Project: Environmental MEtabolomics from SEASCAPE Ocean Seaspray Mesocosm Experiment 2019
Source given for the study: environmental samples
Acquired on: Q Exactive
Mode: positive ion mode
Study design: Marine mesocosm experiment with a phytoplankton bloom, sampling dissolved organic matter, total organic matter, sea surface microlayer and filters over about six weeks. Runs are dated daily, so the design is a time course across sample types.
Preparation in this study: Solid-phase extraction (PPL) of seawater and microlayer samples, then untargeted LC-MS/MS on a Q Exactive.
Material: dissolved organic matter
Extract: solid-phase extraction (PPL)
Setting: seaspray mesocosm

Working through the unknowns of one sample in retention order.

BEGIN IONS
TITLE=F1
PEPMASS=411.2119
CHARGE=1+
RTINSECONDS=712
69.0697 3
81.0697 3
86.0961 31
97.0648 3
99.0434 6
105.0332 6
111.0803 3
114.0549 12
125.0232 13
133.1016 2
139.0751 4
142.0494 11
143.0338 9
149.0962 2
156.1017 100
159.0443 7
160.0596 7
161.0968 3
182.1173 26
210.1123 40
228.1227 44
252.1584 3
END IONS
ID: Candidate ion formulas, none certain: C20H31N2O7+ (score 0.72, explains 94%). Fragments with one fitting formula: 156.1017 C8H14NO2+, 125.0232 C6H5O3+, 86.0961 C5H12N+.

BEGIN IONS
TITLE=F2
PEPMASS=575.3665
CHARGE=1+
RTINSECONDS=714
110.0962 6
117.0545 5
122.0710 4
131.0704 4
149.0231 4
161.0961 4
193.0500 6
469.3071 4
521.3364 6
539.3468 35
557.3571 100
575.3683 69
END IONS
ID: Ion formula probably C32H51N2O7+. (p = 0.63)

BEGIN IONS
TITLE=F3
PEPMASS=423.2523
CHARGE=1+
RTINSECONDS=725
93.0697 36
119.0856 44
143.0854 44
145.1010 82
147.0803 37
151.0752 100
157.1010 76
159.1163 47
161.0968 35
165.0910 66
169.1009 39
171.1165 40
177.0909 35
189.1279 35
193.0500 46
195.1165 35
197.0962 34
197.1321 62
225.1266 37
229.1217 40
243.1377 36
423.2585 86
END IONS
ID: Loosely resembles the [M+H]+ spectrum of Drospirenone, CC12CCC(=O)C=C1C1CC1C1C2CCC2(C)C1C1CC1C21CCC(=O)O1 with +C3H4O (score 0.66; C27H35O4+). Candidate ion formulas, none certain: C22H36ClN4O2+ (score 0.08, explains 100%). Fragments with one fitting formula: 157.1010 C12H13+, 151.0752 C9H11O2+, 145.1010 C11H13+.

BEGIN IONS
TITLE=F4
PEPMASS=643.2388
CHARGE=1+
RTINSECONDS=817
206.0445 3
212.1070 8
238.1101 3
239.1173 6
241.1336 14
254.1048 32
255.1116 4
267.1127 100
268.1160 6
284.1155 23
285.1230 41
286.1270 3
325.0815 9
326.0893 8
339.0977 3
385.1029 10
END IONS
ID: Peaks explained: 385.1029 C19H17N2O7+, 325.0815 C17H13N2O5+, 285.1230 C16H17N2O3+, 267.1127 C16H15N2O2+, 241.1336 C15H17N2O+, 212.1070 C14H14NO+. C34H35N4O9+; most likely C34H34N4O9 as [M+H]+. No structure assigned. (p = 0.90)

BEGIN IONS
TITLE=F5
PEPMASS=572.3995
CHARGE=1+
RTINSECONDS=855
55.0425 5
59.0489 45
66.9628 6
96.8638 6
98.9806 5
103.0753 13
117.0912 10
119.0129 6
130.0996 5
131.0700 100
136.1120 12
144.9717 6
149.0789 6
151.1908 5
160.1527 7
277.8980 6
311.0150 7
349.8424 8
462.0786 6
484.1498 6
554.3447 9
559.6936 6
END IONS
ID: C27H58NO11+; most likely C27H54O11 as [M+NH4]+. No structure assigned. A better scan would help confirm this. (p = 0.92)

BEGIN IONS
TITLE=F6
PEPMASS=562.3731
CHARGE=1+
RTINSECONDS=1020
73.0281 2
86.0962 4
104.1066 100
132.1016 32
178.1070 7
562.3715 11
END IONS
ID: Ion formula probably C32H52NO7+. (p = 0.85)

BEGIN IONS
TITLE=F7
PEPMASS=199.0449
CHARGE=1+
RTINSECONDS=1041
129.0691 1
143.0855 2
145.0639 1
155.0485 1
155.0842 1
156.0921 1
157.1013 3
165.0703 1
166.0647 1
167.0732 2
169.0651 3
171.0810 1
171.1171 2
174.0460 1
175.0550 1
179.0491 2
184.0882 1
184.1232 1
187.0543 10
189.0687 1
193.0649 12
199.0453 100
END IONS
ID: No confident match or formula.

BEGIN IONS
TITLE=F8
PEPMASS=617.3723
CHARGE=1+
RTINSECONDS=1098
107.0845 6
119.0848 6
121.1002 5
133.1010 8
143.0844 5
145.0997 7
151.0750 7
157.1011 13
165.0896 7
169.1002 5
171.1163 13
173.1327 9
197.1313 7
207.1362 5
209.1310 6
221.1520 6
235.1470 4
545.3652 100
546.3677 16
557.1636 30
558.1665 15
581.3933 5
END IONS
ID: Fragments with one fitting formula: 173.1327 C13H17+, 171.1163 C13H15+, 157.1011 C12H13+.

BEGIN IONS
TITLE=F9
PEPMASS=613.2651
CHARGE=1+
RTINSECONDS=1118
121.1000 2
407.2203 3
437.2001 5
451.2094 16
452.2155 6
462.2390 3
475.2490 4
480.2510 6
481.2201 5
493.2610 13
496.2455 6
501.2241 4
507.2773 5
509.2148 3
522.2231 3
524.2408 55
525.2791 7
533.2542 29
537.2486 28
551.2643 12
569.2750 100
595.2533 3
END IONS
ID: Ion formula probably C34H37N4O7+. A better scan would help confirm this. (p = 0.72)

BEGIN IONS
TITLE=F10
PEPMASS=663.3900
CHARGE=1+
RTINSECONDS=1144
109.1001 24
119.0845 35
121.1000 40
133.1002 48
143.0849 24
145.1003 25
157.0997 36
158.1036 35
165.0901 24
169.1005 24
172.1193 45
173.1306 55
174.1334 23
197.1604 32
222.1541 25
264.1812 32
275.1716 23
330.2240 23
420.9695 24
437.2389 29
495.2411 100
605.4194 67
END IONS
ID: Fragments with one fitting formula: 172.1193 C6H14N5O+, 169.1005 C13H13+, 143.0849 C11H11+.

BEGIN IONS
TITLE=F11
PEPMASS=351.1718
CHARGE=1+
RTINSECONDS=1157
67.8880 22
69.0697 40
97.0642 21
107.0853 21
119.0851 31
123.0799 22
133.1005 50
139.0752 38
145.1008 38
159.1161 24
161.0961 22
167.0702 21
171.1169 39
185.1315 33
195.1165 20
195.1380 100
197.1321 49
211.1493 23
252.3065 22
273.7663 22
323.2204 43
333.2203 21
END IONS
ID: Candidate ion formulas, none certain: C19H28O4P+ (score 0.16, explains 74%). Fragments with one fitting formula: 171.1169 C13H15+, 133.1005 C10H13+, 69.0697 C5H9+.

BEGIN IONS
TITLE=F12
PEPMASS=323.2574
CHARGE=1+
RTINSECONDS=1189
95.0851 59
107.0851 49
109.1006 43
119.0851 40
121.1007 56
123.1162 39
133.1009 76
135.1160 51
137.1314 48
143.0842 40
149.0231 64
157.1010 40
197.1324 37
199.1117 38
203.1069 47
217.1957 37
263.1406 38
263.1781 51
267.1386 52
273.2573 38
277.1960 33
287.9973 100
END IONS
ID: Ion formula probably C20H35O3+.

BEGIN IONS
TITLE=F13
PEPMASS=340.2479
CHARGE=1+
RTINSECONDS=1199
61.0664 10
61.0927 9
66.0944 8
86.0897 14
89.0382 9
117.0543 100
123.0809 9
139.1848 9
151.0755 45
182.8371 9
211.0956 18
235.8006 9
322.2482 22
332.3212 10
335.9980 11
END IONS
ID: Ion formula probably C19H34NO4+. A better scan would help confirm this. (p = 0.85)

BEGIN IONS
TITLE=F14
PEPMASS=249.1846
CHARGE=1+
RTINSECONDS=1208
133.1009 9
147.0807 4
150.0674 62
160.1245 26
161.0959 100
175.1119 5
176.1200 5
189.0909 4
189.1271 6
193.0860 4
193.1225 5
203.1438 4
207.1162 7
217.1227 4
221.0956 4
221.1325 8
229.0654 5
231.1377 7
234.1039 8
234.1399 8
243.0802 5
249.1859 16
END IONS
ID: C16H25O2+; most likely C16H24O2 as [M+H]+. No structure assigned. (p = 0.80)

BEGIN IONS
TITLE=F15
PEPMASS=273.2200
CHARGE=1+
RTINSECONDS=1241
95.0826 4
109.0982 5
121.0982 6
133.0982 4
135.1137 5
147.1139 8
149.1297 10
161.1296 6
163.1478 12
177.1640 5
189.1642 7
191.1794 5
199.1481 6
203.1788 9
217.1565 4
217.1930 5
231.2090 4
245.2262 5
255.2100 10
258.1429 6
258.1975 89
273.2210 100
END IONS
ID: Ion formula probably C19H29O+. (p = 0.81)

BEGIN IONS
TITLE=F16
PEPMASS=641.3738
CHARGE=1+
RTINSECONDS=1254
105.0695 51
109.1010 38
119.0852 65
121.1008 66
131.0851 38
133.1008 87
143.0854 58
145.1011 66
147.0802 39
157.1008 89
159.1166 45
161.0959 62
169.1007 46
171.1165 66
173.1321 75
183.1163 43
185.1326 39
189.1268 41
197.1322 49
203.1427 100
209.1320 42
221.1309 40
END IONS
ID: Candidate ion formulas, none certain: C30H57O14+ (score 0.87, explains 96%). Top candidate: [M+H]+ of C30H56O14. Fragments with one fitting formula: 173.1321 C13H17+, 157.1008 C12H13+, 133.1008 C10H13+.

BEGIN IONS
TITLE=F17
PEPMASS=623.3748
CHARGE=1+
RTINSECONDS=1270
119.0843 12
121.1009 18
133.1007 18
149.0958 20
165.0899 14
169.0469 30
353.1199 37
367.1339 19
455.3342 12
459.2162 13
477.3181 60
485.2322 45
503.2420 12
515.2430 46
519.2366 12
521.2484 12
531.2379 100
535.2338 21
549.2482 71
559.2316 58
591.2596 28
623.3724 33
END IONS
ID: The ion is C32H56NaO10+. A better scan would help confirm this. Some main peaks are unassigned, so the spectrum may be mixed.

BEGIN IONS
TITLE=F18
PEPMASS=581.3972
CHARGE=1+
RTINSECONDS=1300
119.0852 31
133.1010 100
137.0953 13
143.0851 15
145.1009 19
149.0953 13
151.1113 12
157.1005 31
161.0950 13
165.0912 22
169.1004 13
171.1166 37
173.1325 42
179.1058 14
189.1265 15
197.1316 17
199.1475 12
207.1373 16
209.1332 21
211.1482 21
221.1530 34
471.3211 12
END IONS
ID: C40H53O3+; most likely C40H52O3 as [M+H]+. No structure assigned. Class: Prenol lipids. (p = 0.77)

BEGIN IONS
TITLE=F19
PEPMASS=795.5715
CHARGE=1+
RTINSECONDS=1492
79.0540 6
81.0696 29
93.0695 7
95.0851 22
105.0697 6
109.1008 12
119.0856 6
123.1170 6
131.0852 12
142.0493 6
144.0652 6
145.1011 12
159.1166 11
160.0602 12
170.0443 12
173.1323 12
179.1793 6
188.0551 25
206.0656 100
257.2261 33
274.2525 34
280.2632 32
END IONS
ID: Fragments with one fitting formula: 145.1011 C11H13+, 95.0851 C7H11+, 81.0696 C6H9+.

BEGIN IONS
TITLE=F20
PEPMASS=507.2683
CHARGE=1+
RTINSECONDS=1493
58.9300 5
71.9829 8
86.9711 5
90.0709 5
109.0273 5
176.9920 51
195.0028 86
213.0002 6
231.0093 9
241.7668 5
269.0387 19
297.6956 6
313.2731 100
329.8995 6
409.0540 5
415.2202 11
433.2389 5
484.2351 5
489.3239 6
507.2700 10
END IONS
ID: Fragment formulas: 415.2202 C19H37NaO6P+, 313.2731 C19H37O3+, 195.0028 C3H9NaO6P+, 176.9920 C3H7NaO5P+, 109.0273 C6H5O2+. Likely the lipid LPG 16:0 (C22H45O9P, [M+Na]+). (p = 0.89)

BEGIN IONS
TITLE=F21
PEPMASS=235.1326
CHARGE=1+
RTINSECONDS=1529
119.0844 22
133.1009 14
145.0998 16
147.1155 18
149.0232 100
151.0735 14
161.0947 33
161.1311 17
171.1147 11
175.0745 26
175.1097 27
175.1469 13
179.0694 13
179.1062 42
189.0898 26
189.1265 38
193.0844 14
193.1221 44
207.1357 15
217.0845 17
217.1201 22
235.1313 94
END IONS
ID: C14H19O3+; most likely C14H18O3 as [M+H]+. No structure assigned. A better scan would help confirm this. (p = 0.84)

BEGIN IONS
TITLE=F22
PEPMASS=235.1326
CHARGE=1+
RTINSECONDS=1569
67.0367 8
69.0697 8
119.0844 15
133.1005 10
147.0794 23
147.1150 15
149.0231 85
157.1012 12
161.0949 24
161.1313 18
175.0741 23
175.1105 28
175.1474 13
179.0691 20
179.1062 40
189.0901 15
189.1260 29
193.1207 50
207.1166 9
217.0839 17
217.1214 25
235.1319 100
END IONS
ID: Ion formula probably C14H19O3+. This spectrum alone may not be enough to confirm it. (p = 0.76)
